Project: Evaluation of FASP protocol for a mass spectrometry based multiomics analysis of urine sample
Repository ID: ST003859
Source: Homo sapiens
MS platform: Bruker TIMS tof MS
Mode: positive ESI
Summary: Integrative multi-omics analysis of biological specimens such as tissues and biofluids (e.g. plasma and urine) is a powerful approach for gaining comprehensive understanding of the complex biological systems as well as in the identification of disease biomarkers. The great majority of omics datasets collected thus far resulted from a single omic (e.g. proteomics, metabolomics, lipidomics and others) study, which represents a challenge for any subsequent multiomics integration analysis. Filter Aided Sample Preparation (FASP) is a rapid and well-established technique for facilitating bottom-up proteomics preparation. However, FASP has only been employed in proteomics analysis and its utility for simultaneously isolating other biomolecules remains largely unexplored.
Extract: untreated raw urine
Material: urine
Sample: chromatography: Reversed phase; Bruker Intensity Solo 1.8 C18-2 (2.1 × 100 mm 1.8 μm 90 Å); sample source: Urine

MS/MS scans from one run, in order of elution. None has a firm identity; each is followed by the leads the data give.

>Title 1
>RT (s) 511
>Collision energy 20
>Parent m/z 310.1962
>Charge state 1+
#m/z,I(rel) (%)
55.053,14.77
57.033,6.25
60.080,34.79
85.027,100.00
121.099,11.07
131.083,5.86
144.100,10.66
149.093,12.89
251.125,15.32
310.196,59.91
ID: Tentatively the lipid CAR 10:3 (C17H27NO4, [M+H]+).
Peak formulas, by exact mass: 251.125 C14H19O4+ (loss of C3H9N); 144.100 C7H14NO2+ (loss of C10H14O2); 121.099 C9H13+ (loss of C8H15NO4); 85.027 C4H5O2+; 60.080 C3H10N+; 57.033 C3H5O+; 55.053 C4H7+

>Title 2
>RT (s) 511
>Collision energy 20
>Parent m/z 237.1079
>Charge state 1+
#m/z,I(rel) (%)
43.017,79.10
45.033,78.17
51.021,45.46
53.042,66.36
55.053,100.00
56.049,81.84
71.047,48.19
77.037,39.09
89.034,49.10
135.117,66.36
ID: Best ion formula, uncertain: C13H17O4+. This scan alone may not settle the call.
Peak formulas, by exact mass: 135.117 C10H15+ (loss of C3H2O4); 77.037 C6H5+ (loss of C7H12O4); 71.047 C4H7O+ (loss of C9H10O3); 55.053 C4H7+ (loss of C9H10O4); 51.021 C4H3+ (loss of C9H14O4); 45.033 C2H5O+ (loss of C11H12O3); 43.017 C2H3O+ (loss of C11H14O3)
Ranked candidates for C13H16O4 [M+H]+: 0.23 O=C1CCCC(=O)C1CC1C(=O)CCCC1=O; 0.10 OC1CCOC2COC(c3ccccc3)OC12; 0.05 4-[(1R)-1-hydroxyprop-2-enyl]-2-phenyl-1,3-dioxan-5-ol, C=CC(O)C1OC(c2ccccc2)OCC1O; 0.62 other

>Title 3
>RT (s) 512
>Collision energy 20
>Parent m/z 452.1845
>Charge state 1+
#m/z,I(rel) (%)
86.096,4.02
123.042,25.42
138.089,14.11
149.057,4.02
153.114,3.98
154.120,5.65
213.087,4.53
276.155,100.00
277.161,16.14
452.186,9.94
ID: Likely formula C22H29NO9 ([M+H]+, ion C22H30NO9+).
Peak formulas, by exact mass: 452.186 C22H30NO9+ precursor; 154.120 C9H16NO+; 149.057 C9H9O2+; 138.089 C8H12NO+; 123.042 C7H7O2+; 86.096 C5H12N+
Ranked candidates for C22H29NO9 [M+H]+: 0.08 O=C(O)C1OC(Oc2cc(CCC=CC(=O)N3CCCCC3)ccc2O)C(O)C(O)C1O (in silico); 0.03 O=C(O)C1OC(Oc2ccc(CCC=CC(=O)N3CCCCC3)cc2O)C(O)C(O)C1O (in silico); 0.89 other

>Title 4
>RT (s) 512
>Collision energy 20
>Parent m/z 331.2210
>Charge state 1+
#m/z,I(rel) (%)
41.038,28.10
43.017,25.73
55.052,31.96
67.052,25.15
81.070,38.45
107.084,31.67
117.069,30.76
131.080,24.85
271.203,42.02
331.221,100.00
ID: Likely formula C21H30O3 ([M+H]+, ion C21H31O3+). This scan alone may not settle the call.
Peak formulas, by exact mass: 331.221 C21H31O3+ precursor; 271.203 C19H27O+ (loss of C2H4O2); 117.069 C9H9+; 107.084 C8H11+; 81.070 C6H9+; 67.052 C5H7+; 55.052 C4H7+; 43.017 C2H3O+; 41.038 C3H5+
Ranked candidates for C21H30O3 [M+H]+: 0.35 Trestolone acetate, CC(=O)OC1CCC2C3C(C)CC4=CC(=O)CCC4C3CCC12C; 0.06 Dehydroepiandrosterone acetate, CC(=O)OC1CCC2(C)C(=CCC3C4CCC(=O)C4(C)CCC32)C1; 0.05 testosterone acetate, CC(=O)OC1CCC2C3CCC4=CC(=O)CCC4(C)C3CCC12C; 0.05 COC(=O)C1(C)CCCC2(C)C3CCC4CC3(C=C4C=O)CCC12; 0.04 CC(=O)OC1CCC2C3CC(=O)C4CC=CCC4(C)C3CCC12C; 0.45 other

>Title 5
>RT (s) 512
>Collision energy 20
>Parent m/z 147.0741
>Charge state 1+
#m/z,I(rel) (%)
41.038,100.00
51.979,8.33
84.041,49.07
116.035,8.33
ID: Best ion formula, uncertain: C5H11N2O3+.
Peak formulas, by exact mass: 116.035 C4H6NO3+ (loss of CH5N); 41.038 C3H5+ (loss of C2H6N2O3)
Ranked candidates for C5H10N2O3 [M+H]+: 0.41 Glutamine, NC(=O)CCC(N)C(=O)O; 0.59 other

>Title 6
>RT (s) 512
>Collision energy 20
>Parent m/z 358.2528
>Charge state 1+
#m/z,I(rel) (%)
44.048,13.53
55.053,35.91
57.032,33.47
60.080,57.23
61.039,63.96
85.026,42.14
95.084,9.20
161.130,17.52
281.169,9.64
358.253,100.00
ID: Best ion formula, uncertain: C19H36NO5+. This scan alone may not settle the call.
Peak formulas, by exact mass: 358.253 C19H36NO5+ precursor; 161.130 C12H17+ (loss of C7H19NO5); 95.084 C7H11+; 85.026 C4H5O2+; 60.080 C3H10N+; 57.032 C3H5O+; 55.053 C4H7+; 44.048 C2H6N+

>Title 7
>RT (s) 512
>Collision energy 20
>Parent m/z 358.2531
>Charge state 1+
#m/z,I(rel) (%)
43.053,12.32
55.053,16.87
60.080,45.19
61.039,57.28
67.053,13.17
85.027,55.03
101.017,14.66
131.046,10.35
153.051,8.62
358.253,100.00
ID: Best ion formula, uncertain: C19H36NO5+. This scan alone may not settle the call.
Peak formulas, by exact mass: 85.027 C4H5O2+; 67.053 C5H7+; 60.080 C3H10N+; 55.053 C4H7+; 43.053 C3H7+

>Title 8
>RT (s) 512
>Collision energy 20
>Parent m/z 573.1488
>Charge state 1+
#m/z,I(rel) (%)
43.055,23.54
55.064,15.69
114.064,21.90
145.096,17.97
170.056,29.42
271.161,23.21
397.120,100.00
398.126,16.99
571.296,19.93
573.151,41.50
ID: Precursor loses C6H8O6 to 397.120. Low-mass fragments fit 114.064 C4H8N3O+, 43.055 C3H7+. No formula scored well. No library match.
